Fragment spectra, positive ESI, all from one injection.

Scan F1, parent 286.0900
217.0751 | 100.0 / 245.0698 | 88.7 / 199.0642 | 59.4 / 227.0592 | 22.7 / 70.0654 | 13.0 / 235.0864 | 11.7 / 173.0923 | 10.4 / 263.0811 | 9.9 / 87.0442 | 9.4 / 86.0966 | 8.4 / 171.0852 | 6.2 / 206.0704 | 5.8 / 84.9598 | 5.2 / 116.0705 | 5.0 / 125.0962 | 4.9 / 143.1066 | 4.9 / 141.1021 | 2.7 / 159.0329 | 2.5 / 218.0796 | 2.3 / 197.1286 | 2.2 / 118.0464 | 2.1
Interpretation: Small ions: 87.0442 C4H7O2+, 86.0966 C5H12N+, 70.0654 C4H8N+. It comes off at 0.9 min.

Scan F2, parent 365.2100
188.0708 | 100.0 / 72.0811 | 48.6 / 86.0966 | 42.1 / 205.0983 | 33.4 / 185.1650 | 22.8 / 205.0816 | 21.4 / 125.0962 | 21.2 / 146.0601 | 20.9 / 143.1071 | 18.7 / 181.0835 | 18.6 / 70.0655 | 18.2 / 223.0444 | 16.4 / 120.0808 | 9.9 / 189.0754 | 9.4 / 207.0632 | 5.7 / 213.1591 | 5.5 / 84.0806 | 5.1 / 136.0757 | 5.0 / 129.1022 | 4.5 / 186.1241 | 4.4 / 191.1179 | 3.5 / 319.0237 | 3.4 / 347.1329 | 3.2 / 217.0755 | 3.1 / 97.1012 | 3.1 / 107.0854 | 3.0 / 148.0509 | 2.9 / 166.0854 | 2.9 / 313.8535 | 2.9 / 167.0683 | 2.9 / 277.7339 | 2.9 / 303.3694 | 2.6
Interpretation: Small ions: 143.1071 C8H15O2+, 120.0808 C8H10N+, 86.0966 C5H12N+, 84.0806 C5H10N+, 72.0811 C4H10N+, 70.0655 C4H8N+. Commonly read as 86.0966 (leucine or isoleucine immonium), 70.0655 (proline immonium), though other structures fit. It comes off at 0.9 min.

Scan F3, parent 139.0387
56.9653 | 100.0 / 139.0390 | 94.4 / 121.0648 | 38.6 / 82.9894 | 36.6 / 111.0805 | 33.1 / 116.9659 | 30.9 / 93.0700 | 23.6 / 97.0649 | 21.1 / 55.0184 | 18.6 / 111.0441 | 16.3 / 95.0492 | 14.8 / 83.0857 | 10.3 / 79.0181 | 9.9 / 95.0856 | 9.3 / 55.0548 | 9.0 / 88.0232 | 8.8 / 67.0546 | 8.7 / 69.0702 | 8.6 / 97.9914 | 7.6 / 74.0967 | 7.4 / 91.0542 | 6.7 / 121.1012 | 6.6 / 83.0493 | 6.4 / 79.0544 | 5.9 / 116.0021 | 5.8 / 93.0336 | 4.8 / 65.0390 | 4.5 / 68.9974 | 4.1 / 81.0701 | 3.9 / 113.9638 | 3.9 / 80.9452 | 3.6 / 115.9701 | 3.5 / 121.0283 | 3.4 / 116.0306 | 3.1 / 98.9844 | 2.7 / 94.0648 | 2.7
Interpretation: Tentative composition C7H7O3+. Some main peaks are unassigned, so the spectrum may be mixed. It comes off at 1.6 min.

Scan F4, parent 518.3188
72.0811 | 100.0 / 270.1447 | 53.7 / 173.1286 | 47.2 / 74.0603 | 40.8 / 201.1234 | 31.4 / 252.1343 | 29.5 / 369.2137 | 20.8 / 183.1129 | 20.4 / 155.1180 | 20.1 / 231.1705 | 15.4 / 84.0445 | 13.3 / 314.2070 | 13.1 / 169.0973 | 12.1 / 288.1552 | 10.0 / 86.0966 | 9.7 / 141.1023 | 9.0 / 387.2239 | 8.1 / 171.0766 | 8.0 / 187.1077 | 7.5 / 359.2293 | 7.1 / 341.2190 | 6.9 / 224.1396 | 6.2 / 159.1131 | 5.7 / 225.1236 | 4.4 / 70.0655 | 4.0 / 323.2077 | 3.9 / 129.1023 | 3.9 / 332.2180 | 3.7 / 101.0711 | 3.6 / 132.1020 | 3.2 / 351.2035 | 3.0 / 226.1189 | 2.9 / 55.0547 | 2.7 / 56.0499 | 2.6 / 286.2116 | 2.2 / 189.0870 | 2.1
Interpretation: Tentative composition C23H44N5O8+. It comes off at 2.2 min.
Peak assignments: 387.2239 = C17H31N4O6+; 369.2137 = C17H29N4O5+; 359.2293 = C16H31N4O5+; 314.2070 = C15H28N3O4+; 288.1552 = C12H22N3O5+; 270.1447 = C12H20N3O4+; 252.1343 = C12H18N3O3+; 231.1705 = C11H23N2O3+; 225.1236 = C11H17N2O3+; 224.1396 = C11H18N3O2+; 201.1234 = C9H17N2O3+; 187.1077 = C8H15N2O3+; 183.1129 = C9H15N2O2+; 173.1286 = C8H17N2O2+; 171.0766 = C7H11N2O3+; 169.0973 = C8H13N2O2+; 159.1131 = C7H15N2O2+; 155.1180 = C8H15N2O+; 141.1023 = C7H13N2O+; 86.0966 = C5H12N+; 84.0445 = C4H6NO+; 74.0603 = C3H8NO+; 72.0811 = C4H10N+; 70.0655 = C4H8N+
Chance of each structure for C23H43N5O8 [M+H]+: CC(C)CC(NC(=O)C(CO)NC(=O)C(NC(=O)C(NC(=O)C(N)C(C)C)C(C)O)C(C)C)C(=O)O: 6%; CCC(C)C(NC(=O)C(NC(=O)C(CO)NC(=O)C(NC(=O)C(N)CO)C(C)CC)C(C)C)C(=O)O (in silico): 5%; not listed: 89%

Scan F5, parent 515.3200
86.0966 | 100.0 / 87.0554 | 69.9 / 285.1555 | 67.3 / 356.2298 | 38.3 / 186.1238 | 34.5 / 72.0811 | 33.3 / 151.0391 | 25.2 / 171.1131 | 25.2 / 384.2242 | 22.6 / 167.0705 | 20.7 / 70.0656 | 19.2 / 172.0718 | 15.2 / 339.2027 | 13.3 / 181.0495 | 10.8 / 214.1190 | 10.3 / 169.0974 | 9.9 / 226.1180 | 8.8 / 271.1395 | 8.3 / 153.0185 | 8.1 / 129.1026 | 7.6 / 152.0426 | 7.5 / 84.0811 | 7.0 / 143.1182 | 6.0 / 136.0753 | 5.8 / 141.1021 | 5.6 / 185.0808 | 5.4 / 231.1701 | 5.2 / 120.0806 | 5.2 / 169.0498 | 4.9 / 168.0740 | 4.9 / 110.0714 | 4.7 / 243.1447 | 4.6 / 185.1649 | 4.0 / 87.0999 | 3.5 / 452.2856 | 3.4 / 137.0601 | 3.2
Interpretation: Small ions: 143.1182 C7H15N2O+, 129.1026 C6H13N2O+, 120.0806 C8H10N+, 87.0554 C3H7N2O+, 86.0966 C5H12N+, 84.0811 C5H10N+, 72.0811 C4H10N+, 70.0656 C4H8N+. Commonly read as 86.0966 (leucine or isoleucine immonium), 70.0656 (proline immonium), though other structures fit. It comes off at 2.4 min.

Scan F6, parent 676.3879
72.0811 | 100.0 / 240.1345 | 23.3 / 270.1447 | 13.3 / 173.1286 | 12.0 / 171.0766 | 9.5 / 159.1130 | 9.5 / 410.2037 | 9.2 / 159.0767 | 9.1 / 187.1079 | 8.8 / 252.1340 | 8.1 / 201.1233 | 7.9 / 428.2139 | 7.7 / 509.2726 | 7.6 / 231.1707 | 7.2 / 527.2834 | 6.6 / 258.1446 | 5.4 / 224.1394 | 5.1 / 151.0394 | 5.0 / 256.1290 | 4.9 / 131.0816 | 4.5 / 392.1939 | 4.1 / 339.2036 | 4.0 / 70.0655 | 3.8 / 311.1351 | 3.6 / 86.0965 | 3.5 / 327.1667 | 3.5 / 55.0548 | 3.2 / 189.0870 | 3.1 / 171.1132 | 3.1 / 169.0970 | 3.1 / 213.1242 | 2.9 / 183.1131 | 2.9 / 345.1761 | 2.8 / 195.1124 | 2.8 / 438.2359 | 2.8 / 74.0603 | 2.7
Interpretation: Tentative composition C29H54N7O11+. It comes off at 2.4 min.
Peak assignments: 270.1447 = C12H20N3O4+; 258.1446 = C11H20N3O4+; 256.1290 = C11H18N3O4+; 252.1340 = C12H18N3O3+; 240.1345 = C11H18N3O3+; 231.1707 = C11H23N2O3+; 224.1394 = C11H18N3O2+; 201.1233 = C9H17N2O3+; 187.1079 = C8H15N2O3+; 173.1286 = C8H17N2O2+; 171.0766 = C7H11N2O3+; 159.1130 = C7H15N2O2+; 159.0767 = C6H11N2O3+; 151.0394 = C8H7O3+; 131.0816 = C5H11N2O2+; 72.0811 = C4H10N+

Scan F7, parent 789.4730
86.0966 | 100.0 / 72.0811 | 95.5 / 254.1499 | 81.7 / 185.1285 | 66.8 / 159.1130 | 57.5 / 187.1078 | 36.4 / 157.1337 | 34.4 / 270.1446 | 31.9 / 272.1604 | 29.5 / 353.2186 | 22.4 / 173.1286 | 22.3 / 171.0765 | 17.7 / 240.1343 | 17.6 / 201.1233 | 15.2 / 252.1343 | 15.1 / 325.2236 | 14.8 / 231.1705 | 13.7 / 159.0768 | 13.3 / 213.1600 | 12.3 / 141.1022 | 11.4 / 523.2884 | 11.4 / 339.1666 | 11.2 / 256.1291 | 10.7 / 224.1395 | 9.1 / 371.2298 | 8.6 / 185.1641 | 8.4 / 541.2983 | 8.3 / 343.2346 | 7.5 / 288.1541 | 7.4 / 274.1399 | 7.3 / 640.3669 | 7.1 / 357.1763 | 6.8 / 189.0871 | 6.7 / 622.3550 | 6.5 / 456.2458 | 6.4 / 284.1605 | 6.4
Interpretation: [M+H]+ of C35H64N8O12; a weak lead is CC(C)CC(N)C(=O)NC(C)C(=O)NC(CO)C(=O)NC(C(=O)NC(CO)C(=O)NC(C(=O)NC(C(=O)NC(CC(C)C)C(=O)O)C(C)C)C(C)O)C(C)C or something close to it. It comes off at 2.7 min.
Peak assignments: 622.3550 = C28H52N3O12+; 272.1604 = C12H22N3O4+; 270.1446 = C12H20N3O4+; 256.1291 = C11H18N3O4+; 254.1499 = C12H20N3O3+; 252.1343 = C12H18N3O3+; 240.1343 = C11H18N3O3+; 231.1705 = C11H23N2O3+; 224.1395 = C11H18N3O2+; 213.1600 = C11H21N2O2+; 201.1233 = C9H17N2O3+; 189.0871 = C7H13N2O4+; 187.1078 = C8H15N2O3+; 185.1641 = C10H21N2O+; 185.1285 = C9H17N2O2+; 173.1286 = C8H17N2O2+; 171.0765 = C7H11N2O3+; 159.1130 = C7H15N2O2+; 159.0768 = C6H11N2O3+; 157.1337 = C8H17N2O+; 141.1022 = C7H13N2O+; 86.0966 = C5H12N+; 72.0811 = C4H10N+
Chance of each structure for C35H64N8O12 [M+H]+: CC(C)CC(N)C(=O)NC(C)C(=O)NC(CO)C(=O)NC(C(=O)NC(CO)C(=O)NC(C(=O)NC(C(=O)NC(CC(C)C)C(=O)O)C(C)C)C(C)O)C(C)C: 54%; not listed: 46%

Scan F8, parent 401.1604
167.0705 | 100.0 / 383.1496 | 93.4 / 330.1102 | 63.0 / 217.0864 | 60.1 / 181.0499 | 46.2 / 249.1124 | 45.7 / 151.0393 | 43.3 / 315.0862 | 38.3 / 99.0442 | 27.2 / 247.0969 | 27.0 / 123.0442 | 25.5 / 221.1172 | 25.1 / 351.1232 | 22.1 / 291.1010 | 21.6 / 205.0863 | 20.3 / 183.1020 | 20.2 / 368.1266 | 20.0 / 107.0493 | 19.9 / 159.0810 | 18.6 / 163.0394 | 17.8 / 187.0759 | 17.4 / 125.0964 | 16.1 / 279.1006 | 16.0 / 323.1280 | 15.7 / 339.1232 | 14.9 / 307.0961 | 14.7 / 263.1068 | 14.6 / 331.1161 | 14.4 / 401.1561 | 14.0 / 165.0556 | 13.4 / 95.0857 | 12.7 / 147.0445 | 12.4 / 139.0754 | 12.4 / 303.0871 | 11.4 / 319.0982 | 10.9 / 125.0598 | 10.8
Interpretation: Tentatively syringaresinol, COc1cc(C2OCC3C(c4cc(OC)c(O)c(OC)c4)OCC23)cc(OC)c1O (C22H26O8, [M+H-H2O]+). It comes off at 3.2 min.
Peak assignments: 401.1561 = C22H25O7+ (precursor); 383.1496 = C22H23O6+ (loss of H2O); 368.1266 = C21H20O6+•; 351.1232 = C21H19O5+ (loss of CH6O2); 339.1232 = C20H19O5+ (loss of C2H6O2); 330.1102 = C18H18O6+•; 323.1280 = C20H19O4+ (loss of C2H6O3); 319.0982 = C20H15O4+ (loss of C2H10O3); 315.0862 = C17H15O6+ (loss of C5H10O); 307.0961 = C19H15O4+ (loss of C3H10O3); 303.0871 = C16H15O6+ (loss of C6H10O); 291.1010 = C19H15O3+; 279.1006 = C18H15O3+; 263.1068 = C18H15O2+; 249.1124 = C14H17O4+; 247.0969 = C14H15O4+; 221.1172 = C13H17O3+; 217.0864 = C13H13O3+; 205.0863 = C12H13O3+; 187.0759 = C12H11O2+; 183.1020 = C10H15O3+; 181.0499 = C9H9O4+; 167.0705 = C9H11O3+; 165.0556 = C9H9O3+; 163.0394 = C9H7O3+; 159.0810 = C11H11O+; 151.0393 = C8H7O3+; 147.0445 = C9H7O2+; 139.0754 = C8H11O2+; 125.0598 = C7H9O2+; 123.0442 = C7H7O2+; 107.0493 = C7H7O+; 99.0442 = C5H7O2+; 95.0857 = C7H11+
Chance of each structure for C22H26O8 [M+H-H2O]+: syringaresinol, COc1cc(C2OCC3C(c4cc(OC)c(O)c(OC)c4)OCC23)cc(OC)c1O: 66%; not listed: 34%

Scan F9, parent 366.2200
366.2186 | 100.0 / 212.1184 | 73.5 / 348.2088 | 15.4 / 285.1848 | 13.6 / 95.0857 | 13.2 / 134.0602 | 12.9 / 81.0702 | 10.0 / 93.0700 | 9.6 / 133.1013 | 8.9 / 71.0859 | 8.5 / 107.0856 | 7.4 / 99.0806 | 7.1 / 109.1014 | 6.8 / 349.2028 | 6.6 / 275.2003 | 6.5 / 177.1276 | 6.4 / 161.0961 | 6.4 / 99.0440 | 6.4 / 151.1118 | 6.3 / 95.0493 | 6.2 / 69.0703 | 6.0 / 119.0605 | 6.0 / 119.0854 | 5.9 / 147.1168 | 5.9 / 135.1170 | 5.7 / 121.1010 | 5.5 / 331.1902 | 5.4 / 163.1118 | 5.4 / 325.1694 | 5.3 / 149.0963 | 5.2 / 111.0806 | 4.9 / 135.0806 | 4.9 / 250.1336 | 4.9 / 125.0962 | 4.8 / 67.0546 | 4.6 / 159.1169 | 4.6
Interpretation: Tentative composition C22H28N3O2+. It comes off at 4.3 min.
Peak assignments: 366.2186 = C22H28N3O2+ (precursor); 348.2088 = C22H26N3O+ (loss of H2O); 285.1848 = C19H25O2+ (loss of C3H3N3); 250.1336 = C16H16N3+; 212.1184 = C13H14N3+; 177.1276 = C12H17O+; 163.1118 = C11H15O+; 161.0961 = C11H13O+; 159.1169 = C12H15+; 151.1118 = C10H15O+; 149.0963 = C10H13O+; 147.1168 = C11H15+; 135.0806 = C9H11O+; 134.0602 = C8H8NO+; 119.0854 = C9H11+; 119.0605 = C7H7N2+; 111.0806 = C7H11O+; 109.1014 = C8H13+; 107.0856 = C8H11+; 99.0806 = C6H11O+; 99.0440 = C5H7O2+; 95.0857 = C7H11+; 95.0493 = C6H7O+; 93.0700 = C7H9+; 81.0702 = C6H9+; 71.0859 = C5H11+; 69.0703 = C5H9+; 67.0546 = C5H7+

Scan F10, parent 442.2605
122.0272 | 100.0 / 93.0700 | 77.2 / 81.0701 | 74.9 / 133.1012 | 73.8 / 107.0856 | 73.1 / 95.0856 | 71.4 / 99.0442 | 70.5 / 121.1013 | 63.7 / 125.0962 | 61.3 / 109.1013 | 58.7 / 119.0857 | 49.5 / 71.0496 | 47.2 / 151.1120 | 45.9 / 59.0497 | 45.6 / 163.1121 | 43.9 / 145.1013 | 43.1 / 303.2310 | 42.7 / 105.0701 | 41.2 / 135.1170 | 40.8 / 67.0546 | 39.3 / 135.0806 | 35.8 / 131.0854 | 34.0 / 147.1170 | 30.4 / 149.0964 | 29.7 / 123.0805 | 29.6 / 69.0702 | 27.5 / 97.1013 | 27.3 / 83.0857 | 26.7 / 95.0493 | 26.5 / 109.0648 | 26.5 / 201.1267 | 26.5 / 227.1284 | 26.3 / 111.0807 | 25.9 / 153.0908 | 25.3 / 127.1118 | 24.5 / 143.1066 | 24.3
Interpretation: Small ions: 163.1121 C11H15O+, 151.1120 C10H15O+, 149.0964 C10H13O+, 147.1170 C11H15+, 145.1013 C11H13+, 131.0854 C10H11+, 119.0857 C9H11+, 111.0807 C7H11O+, 109.1013 C8H13+, 107.0856 C8H11+, 105.0701 C8H9+, 97.1013 C7H13+, 95.0856 C7H11+, 93.0700 C7H9+, 83.0857 C6H11+, 81.0701 C6H9+, 71.0496 C4H7O+, 69.0702 C5H9+, 67.0546 C5H7+, 59.0497 C3H7O+. Formula candidates: C23H40NO5S+, score 0.44. It comes off at 4.4 min.

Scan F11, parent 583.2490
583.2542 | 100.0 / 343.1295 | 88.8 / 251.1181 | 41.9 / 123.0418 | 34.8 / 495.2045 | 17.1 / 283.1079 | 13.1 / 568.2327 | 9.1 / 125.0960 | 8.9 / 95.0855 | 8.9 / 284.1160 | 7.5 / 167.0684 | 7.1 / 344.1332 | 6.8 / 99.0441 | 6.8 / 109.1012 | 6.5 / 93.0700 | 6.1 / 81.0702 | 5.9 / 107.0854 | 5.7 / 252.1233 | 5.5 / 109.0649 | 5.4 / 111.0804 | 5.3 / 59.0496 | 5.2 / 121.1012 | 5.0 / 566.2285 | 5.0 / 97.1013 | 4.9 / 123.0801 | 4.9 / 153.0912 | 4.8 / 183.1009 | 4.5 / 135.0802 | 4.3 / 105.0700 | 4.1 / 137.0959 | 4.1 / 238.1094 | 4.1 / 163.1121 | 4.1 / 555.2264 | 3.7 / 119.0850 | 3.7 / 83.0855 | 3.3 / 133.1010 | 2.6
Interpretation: Small ions: 109.1012 C8H13+, 107.0854 C8H11+, 97.1013 C7H13+, 95.0855 C7H11+, 93.0700 C7H9+, 81.0702 C6H9+, 59.0496 C3H7O+. It comes off at 4.5 min.

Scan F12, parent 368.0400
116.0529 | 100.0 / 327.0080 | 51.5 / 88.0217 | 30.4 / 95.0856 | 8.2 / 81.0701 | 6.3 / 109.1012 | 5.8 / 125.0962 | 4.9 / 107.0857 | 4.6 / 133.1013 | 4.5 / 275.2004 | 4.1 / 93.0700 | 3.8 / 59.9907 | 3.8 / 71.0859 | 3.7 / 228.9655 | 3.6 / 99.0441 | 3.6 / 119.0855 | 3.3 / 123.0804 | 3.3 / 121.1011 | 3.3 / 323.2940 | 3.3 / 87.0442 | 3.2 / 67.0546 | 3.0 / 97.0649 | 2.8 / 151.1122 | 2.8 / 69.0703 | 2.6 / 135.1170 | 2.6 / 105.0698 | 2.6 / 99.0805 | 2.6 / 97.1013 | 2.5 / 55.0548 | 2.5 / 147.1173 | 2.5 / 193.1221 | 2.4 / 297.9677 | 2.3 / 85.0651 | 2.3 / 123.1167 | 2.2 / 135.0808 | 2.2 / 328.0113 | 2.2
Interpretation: Small ions: 109.1012 C8H13+, 95.0856 C7H11+, 81.0701 C6H9+. It comes off at 5.0 min.

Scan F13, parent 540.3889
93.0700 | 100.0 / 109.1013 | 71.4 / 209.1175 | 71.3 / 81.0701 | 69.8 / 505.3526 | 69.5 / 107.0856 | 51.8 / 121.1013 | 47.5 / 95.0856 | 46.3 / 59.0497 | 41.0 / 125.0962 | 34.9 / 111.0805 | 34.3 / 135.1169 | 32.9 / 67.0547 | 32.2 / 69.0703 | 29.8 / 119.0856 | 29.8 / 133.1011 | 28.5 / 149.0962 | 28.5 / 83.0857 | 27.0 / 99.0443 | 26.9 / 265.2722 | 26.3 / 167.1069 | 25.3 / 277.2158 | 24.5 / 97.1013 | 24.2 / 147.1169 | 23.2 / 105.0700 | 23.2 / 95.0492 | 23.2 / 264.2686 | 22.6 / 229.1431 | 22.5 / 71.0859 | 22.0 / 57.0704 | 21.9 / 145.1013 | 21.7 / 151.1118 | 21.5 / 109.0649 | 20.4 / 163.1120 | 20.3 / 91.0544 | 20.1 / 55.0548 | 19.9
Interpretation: Tentative composition C30H54NO7+. It comes off at 5.6 min.
Peak assignments: 505.3526 = C30H49O6+ (loss of H2O + NH3); 277.2158 = C18H29O2+; 264.2686 = C18H34N+; 229.1431 = C12H21O4+; 209.1175 = C12H17O3+; 167.1069 = C10H15O2+; 163.1120 = C11H15O+; 151.1118 = C10H15O+; 149.0962 = C10H13O+; 147.1169 = C11H15+; 145.1013 = C11H13+; 119.0856 = C9H11+; 111.0805 = C7H11O+; 109.1013 = C8H13+; 109.0649 = C7H9O+; 107.0856 = C8H11+; 105.0700 = C8H9+; 99.0443 = C5H7O2+; 97.1013 = C7H13+; 95.0856 = C7H11+; 95.0492 = C6H7O+; 93.0700 = C7H9+; 91.0544 = C7H7+; 83.0857 = C6H11+; 81.0701 = C6H9+; 71.0859 = C5H11+; 69.0703 = C5H9+; 67.0547 = C5H7+; 59.0497 = C3H7O+; 57.0704 = C4H9+; 55.0548 = C4H7+

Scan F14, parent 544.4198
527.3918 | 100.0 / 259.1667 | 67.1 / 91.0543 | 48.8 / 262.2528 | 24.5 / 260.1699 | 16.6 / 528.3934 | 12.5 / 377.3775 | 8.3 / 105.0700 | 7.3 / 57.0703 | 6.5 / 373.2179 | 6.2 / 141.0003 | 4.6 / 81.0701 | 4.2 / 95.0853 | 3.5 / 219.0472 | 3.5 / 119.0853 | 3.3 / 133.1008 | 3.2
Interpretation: Tentative composition C34H58NO2S+. It comes off at 7.5 min.
Peak assignments: 527.3918 = C34H55O2S+ (loss of NH3); 377.3775 = C26H49O+; 373.2179 = C23H33O2S+; 262.2528 = C18H32N+; 141.0003 = C6H5O2S+; 105.0700 = C8H9+; 91.0543 = C7H7+; 81.0701 = C6H9+; 57.0703 = C4H9+

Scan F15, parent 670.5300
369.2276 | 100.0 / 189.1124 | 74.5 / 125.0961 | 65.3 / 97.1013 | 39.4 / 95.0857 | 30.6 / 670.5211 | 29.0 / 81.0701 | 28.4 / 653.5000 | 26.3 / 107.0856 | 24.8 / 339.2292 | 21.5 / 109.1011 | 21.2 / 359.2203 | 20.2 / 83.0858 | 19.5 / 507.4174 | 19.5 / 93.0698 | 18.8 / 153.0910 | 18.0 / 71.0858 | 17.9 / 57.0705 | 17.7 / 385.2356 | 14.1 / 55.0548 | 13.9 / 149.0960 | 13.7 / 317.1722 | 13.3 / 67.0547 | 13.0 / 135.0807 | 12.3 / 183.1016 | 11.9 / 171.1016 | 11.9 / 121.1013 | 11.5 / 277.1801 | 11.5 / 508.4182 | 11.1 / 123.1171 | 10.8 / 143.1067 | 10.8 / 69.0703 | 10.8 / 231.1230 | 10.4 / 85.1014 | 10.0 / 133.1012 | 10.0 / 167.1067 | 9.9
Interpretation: Small ions: 135.0807 C9H11O+, 123.1171 C9H15+, 109.1011 C8H13+, 107.0856 C8H11+, 97.1013 C7H13+, 95.0857 C7H11+, 93.0698 C7H9+, 85.1014 C6H13+, 83.0858 C6H11+, 81.0701 C6H9+, 71.0858 C5H11+, 69.0703 C5H9+, 67.0547 C5H7+, 57.0705 C4H9+, 55.0548 C4H7+. It comes off at 7.5 min.

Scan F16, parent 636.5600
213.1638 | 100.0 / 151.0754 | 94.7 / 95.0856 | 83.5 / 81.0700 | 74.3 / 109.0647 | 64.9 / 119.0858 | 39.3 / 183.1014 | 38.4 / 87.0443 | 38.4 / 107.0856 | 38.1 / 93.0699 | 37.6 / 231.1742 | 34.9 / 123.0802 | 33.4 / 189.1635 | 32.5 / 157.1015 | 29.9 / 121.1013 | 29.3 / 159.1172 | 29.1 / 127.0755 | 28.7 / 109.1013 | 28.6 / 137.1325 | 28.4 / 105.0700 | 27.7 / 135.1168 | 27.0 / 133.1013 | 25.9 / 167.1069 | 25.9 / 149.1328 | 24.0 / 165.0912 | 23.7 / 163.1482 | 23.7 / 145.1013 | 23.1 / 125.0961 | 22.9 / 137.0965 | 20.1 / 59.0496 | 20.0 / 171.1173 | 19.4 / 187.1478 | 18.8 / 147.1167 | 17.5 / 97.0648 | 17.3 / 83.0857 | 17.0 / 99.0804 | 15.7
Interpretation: Small ions: 171.1173 C13H15+, 163.1482 C12H19+, 159.1172 C12H15+, 157.1015 C12H13+, 149.1328 C11H17+, 147.1167 C11H15+, 145.1013 C11H13+, 137.1325 C10H17+, 137.0965 C9H13O+, 119.0858 C9H11+, 109.1013 C8H13+, 107.0856 C8H11+, 105.0700 C8H9+, 95.0856 C7H11+, 93.0699 C7H9+, 87.0443 C4H7O2+, 83.0857 C6H11+, 81.0700 C6H9+, 59.0496 C3H7O+. It comes off at 7.7 min.

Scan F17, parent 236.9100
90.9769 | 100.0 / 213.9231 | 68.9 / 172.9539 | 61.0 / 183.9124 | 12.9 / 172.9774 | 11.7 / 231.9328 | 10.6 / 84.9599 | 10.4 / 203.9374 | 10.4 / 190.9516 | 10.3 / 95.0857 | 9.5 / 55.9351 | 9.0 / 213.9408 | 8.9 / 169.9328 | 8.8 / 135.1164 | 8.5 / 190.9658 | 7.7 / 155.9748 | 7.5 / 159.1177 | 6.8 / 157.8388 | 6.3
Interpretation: Reads as inorganic or metal-containing ion. It comes off at 8.4 min.

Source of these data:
Sample origin: Homo sapiens
Instrument: Q Exactive
Clinical group: healthy
Method: C18 positive ESI, Q Exactive
Material: vagina
Extract: ethanol-water (9:1)
Project: Amerindians UrbanizationGradient
